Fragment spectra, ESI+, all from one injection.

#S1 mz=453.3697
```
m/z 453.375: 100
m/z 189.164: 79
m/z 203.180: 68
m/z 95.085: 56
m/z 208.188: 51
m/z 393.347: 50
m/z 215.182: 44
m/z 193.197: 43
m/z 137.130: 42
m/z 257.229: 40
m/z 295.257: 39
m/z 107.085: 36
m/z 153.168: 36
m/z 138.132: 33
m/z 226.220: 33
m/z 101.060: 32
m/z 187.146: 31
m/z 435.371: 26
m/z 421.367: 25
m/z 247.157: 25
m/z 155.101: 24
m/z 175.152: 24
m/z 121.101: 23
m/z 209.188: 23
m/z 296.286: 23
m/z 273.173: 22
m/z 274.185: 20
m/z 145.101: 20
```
Tentative composition C31H49O2+. Some main peaks are unassigned, so the spectrum may be mixed. RT 542 s.

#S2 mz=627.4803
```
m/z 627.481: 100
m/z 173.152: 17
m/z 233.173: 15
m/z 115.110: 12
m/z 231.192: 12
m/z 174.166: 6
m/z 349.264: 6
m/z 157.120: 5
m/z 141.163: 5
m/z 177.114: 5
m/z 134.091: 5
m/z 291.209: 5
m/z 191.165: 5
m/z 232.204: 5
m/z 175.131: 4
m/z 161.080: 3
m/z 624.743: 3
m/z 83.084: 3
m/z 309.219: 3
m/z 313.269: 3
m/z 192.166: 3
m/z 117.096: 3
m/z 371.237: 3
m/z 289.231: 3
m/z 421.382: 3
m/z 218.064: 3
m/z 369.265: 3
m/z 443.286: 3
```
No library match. No formula scored well. Fragments with one fitting formula: 141.163 C10H21+, 83.084 C6H11+. RT 546 s.

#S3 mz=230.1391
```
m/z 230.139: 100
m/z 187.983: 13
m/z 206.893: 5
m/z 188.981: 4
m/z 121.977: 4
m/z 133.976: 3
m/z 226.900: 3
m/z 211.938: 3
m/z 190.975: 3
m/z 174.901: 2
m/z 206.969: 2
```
Tentative composition C12H16N5+. This ion alone may not settle the call. RT 598 s.

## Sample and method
Organism: Homo sapiens
MS platform: maXis
Preparation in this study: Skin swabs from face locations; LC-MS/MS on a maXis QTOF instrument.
Material: facial skin swab
Treatment: Colgate facial cleanser
Time: day 14, 84 hours after use
Title: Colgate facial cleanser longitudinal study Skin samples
Keywords: Facial cleanser, skin, temporal
